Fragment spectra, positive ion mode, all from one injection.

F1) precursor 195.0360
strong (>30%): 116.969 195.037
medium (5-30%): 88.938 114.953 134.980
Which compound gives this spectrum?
Likely inorganic or metal-containing ion. Observed at 472 s.

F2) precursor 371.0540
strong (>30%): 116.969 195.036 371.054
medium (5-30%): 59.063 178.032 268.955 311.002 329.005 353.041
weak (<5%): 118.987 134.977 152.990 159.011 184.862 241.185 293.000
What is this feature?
Likely metal adduct ion. Observed at 473 s.

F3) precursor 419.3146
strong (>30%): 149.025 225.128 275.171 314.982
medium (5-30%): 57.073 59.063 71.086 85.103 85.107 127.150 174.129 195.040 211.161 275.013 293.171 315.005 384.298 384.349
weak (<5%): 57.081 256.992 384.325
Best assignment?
Ion C26H43O4+, likely [M+H]+ of C26H42O4; structure open. Much of the strong signal is not assigned to this ion. Observed at 477 s.

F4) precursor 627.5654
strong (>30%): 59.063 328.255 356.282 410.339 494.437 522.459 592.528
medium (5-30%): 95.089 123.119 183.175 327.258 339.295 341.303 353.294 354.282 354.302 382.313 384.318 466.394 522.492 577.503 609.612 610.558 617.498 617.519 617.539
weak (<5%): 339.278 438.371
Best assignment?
Composition C37H75N2O5+; not identified further. Another ion of the same compound would help confirm this. Observed at 481 s.

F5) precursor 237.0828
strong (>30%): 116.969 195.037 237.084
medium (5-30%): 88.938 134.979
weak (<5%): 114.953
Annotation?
Probably not a sample metabolite as such: calcium adduct ion, CaC8H21O3S+. Observed at 482 s.

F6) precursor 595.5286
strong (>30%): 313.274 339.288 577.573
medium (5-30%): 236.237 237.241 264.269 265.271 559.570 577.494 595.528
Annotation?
Ion formula probably C37H71O5+. Much of the strong signal is not assigned to this ion. Observed at 483 s.

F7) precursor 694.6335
strong (>30%): 579.534 [C37H71O4+ (C6H13NO lost)] 694.632 [C43H84NO5+ precursor]
medium (5-30%): 100.114 [C6H14N+]
weak (<5%): 634.480
Which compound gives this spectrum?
Ion formula probably C43H84NO5+. Observed at 484 s.

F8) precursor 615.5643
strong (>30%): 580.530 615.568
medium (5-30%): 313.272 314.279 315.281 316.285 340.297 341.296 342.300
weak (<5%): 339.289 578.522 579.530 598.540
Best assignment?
Tentative formulas, best first: C36H75N2O5+ 0.69. Assuming C36H75N2O5+: peaks explained: 598.540 C36H72NO5+, 580.530 C36H70NO4+, 342.300 C20H40NO3+, 315.281 C21H35N2+. Mass differences fit H2O + NH3 to 580.530. Observed at 486 s.

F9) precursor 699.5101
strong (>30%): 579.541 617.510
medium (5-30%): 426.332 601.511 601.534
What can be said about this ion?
Likely inorganic or metal-containing ion. Observed at 486 s.

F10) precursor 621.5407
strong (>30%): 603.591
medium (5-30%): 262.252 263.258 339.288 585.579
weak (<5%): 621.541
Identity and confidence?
Ion formula probably C39H73O5+. Much of the strong signal is not assigned to this ion. Observed at 490 s.

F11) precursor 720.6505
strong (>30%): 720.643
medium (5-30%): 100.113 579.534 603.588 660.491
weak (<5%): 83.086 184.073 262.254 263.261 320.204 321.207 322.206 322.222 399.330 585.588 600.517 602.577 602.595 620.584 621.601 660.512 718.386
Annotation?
Small ions: 100.113 C6H14N+, 83.086 C6H11+. Observed at 491 s.

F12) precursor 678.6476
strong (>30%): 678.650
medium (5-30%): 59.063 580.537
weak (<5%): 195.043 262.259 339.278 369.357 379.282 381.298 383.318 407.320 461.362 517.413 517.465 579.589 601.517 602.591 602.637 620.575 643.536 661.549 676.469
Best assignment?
Likely inorganic or metal-containing ion. This scan alone may not settle the call. Observed at 493 s.

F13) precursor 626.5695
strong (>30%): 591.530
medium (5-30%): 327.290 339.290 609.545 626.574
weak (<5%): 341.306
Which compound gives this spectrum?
Composition C38H76NO5+; not identified further. Observed at 498 s.

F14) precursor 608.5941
strong (>30%): 236.238 [C16H30N+] 590.588 [C39H76NO2+ (H2O lost)]
medium (5-30%): 250.254 [C17H32N+] 254.249 [C16H32NO+] 572.578 [C39H74NO+ (2 H2O lost)] 608.596 [C39H78NO3+ precursor]
What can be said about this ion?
A weak lead: Cer 39:1;O2, C39H77NO3, [M+H]+. Observed at 500 s.

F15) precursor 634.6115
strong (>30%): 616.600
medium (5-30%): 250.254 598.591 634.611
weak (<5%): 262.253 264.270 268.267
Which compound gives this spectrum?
Composition C41H80NO3+; not identified further. This scan alone may not settle the call. Observed at 501 s.

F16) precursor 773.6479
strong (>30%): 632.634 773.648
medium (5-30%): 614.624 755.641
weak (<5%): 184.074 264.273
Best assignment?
Mass differences fit H2O to 755.641, C2H8NO4P to 632.634. Observed at 501 s.

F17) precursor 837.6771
strong (>30%): 837.680 [C47H95N2NaO6P+ precursor]
medium (5-30%): 654.615 778.608 [C44H86NNaO6P+ (C3H9N lost)]
What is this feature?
Probably SM 42:1;O2, C47H95N2O6P, as [M+Na]+. Observed at 501 s.

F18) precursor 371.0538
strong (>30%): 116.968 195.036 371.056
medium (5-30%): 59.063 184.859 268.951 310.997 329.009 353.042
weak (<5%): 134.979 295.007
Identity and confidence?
Likely metal adduct ion. Observed at 503 s.

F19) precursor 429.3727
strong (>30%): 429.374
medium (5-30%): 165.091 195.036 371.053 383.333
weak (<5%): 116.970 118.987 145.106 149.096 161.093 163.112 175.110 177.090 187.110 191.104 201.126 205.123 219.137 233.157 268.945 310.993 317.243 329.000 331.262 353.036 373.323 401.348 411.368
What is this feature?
Ion C29H49O2+, likely [M+H]+ of C29H48O2; structure open. Observed at 508 s.

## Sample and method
Organism or sample type: Homo sapiens
Study design: Plasma from patients with treatment-resistant depression undergoing electroconvulsive therapy was profiled by untargeted LC-MS. Samples were taken before the first ECT treatment and about 3 weeks later, before the tenth treatment, to look for biomarkers of treatment response.
Clinical group: treatment-resistant depression
Treatment: electroconvulsive therapy
Material: blood plasma
Time: about 3 weeks, before tenth ECT
Method: QTOF positive mode
Title: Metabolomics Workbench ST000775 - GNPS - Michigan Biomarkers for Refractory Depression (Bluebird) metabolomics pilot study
